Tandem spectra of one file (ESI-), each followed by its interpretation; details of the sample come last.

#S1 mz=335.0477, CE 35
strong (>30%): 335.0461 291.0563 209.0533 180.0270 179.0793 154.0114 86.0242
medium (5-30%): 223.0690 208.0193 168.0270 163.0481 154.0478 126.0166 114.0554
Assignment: Neutral losses: CO2 to 291.0563. Formula: undetermined. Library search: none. Retention time: 1.2 min.

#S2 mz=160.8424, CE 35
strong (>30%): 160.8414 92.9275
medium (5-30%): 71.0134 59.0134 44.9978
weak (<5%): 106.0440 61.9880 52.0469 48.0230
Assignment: Reads as inorganic or metal-containing ion. Confidence 0.80. Retention time: 1.1 min.

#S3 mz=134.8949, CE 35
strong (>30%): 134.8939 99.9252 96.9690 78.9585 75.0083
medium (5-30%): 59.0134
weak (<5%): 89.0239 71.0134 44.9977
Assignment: Reads as inorganic or metal-containing ion. A better scan would help confirm this. Confidence 0.78. Retention time: 1.1 min.

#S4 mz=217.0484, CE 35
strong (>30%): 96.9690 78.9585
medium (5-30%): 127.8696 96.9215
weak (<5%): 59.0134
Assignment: Reads as inorganic or metal-containing ion. Confidence 0.80. The spectrum may be mixed. Retention time: 1.1 min.

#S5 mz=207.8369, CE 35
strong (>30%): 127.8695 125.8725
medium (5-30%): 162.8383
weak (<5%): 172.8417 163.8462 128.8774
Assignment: Reads as inorganic or metal-containing ion. Confidence 0.80. Retention time: 1.1 min.

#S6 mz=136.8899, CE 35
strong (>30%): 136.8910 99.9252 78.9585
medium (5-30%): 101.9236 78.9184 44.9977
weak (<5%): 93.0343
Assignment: Reads as inorganic or metal-containing ion. Confidence 0.80. Retention time: 1.1 min.

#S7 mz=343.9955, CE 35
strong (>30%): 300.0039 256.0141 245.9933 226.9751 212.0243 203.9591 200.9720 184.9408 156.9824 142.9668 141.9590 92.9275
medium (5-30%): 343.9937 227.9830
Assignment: Reads as inorganic or metal-containing ion. Confidence 0.80. Retention time: 1.2 min.

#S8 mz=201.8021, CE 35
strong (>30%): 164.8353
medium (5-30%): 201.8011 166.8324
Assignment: Reads as inorganic or metal-containing ion. Confidence 0.65. Retention time: 1.2 min.

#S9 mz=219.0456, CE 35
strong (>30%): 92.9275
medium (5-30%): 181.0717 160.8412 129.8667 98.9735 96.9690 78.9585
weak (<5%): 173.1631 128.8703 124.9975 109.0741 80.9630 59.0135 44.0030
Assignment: Reads as inorganic or metal-containing ion. Confidence 0.65. Retention time: 1.1 min.

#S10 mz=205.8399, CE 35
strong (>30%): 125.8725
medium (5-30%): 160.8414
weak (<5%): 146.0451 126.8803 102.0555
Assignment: Reads as inorganic or metal-containing ion. Confidence 0.80. Retention time: 1.1 min.

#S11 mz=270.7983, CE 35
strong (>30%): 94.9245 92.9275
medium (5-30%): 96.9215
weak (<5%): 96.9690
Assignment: Reads as inorganic or metal-containing ion. Confidence 0.80. Retention time: 1.1 min.

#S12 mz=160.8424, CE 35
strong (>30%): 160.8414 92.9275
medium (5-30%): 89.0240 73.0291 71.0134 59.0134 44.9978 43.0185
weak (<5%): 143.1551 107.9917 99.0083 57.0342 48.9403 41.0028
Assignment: Reads as inorganic or metal-containing ion. A better scan would help confirm this. Confidence 0.78. Retention time: 1.2 min.

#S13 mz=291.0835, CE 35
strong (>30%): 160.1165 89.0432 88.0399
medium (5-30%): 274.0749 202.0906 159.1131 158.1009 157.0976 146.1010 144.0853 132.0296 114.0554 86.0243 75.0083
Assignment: [M-H]- of C10H16N2O8; probably EDTA, O=C(O)CN(CCN(CC(=O)O)CC(=O)O)CC(=O)O or a near isomer. Confidence 0.89. Retention time: 1.2 min.
Peaks:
75.0083 = C2H3O3-
86.0243 = C3H4NO2-
88.0399 = C3H6NO2-
114.0554 = C5H8NO2- loss of C5H7NO6
132.0296 = C4H6NO4- loss of C6H9NO4
157.0976 = C7H13N2O2- loss of C3H2O6
159.1131 = C7H15N2O2- loss of C3O6
Structure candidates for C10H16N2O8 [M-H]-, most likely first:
EDTA, O=C(O)CN(CCN(CC(=O)O)CC(=O)O)CC(=O)O (44%)
CC(N(CC(=O)O)CC(=O)O)N(CC(=O)O)CC(=O)O (5%)
O=COCN(CCN(CC(=O)O)CC(=O)O)CC(=O)O (4%)
other (47%)

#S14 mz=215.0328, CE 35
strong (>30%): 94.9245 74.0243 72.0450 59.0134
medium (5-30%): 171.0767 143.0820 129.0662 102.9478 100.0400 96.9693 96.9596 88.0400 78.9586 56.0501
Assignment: Ion formula probably C5H12O7P-. The call may need more than this one scan. Much of the strong signal is not assigned to this ion. Retention time: 1.2 min.

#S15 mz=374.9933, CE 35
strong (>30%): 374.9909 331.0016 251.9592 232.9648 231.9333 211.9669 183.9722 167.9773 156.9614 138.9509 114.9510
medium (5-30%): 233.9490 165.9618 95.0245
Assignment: Reads as inorganic or metal-containing ion. Confidence 0.80. Retention time: 1.2 min.

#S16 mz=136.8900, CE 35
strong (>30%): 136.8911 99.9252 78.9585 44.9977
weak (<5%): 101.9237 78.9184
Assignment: Reads as inorganic or metal-containing ion. Confidence 0.80. Retention time: 1.1 min.

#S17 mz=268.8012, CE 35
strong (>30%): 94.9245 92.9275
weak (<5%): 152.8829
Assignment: Reads as inorganic or metal-containing ion. Confidence 0.80. Retention time: 1.1 min.

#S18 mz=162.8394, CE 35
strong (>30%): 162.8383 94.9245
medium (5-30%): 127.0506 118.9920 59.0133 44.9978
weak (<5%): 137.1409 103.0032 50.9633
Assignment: Formula: undetermined. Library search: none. Retention time: 1.1 min.

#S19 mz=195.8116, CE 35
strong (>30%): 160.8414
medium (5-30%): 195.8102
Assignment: Reads as inorganic or metal-containing ion. Confidence 0.80. Retention time: 1.2 min.

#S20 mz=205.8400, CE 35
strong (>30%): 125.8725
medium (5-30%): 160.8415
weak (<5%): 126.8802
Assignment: Reads as inorganic or metal-containing ion. Confidence 0.80. Retention time: 1.2 min.

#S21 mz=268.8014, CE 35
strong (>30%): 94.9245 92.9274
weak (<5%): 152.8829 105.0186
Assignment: Reads as inorganic or metal-containing ion. Confidence 0.80. Retention time: 1.2 min.

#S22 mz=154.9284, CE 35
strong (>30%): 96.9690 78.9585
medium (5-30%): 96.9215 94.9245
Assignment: Reads as inorganic or metal-containing ion. Confidence 0.80. Retention time: 1.1 min.

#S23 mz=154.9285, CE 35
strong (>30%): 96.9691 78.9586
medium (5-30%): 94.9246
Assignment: Reads as inorganic or metal-containing ion. Confidence 0.80. Retention time: 1.2 min.

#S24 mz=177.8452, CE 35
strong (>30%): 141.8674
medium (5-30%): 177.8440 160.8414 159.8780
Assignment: Reads as inorganic or metal-containing ion. Confidence 0.80. Retention time: 1.2 min.

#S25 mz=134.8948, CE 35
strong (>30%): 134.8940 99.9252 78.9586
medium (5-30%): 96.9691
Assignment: Reads as inorganic or metal-containing ion. Confidence 0.80. Retention time: 1.1 min.

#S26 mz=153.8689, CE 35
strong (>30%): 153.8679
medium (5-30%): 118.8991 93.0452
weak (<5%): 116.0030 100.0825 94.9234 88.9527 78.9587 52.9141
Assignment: Reads as inorganic or metal-containing ion. A better scan would help confirm this. Confidence 0.78. Retention time: 1.2 min.

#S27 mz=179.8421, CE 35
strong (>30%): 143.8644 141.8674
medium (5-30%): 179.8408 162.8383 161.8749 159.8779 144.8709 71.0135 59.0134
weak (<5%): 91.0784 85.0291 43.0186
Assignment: Reads as inorganic or metal-containing ion. Confidence 0.80. Retention time: 1.2 min.

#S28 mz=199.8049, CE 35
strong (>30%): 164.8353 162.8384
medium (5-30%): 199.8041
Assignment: Reads as inorganic or metal-containing ion. Confidence 0.80. Retention time: 1.1 min.

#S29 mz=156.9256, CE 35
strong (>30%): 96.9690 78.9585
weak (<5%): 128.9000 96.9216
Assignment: Reads as inorganic or metal-containing ion. Confidence 0.80. Retention time: 1.2 min.

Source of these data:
Organism or sample type: Homo sapiens
Acquired on: Thermo Orbitrap Fusion Lumos Tribrid
This injection: method: reversed-phase negative; treatment: CD19 CAR T cell therapy; material: bone marrow serum; clinical group: leukemia, short-term responder to CD19 CAR T therapy; time: day 28 after CAR T infusion; sample source: Bone marrow serum
Project: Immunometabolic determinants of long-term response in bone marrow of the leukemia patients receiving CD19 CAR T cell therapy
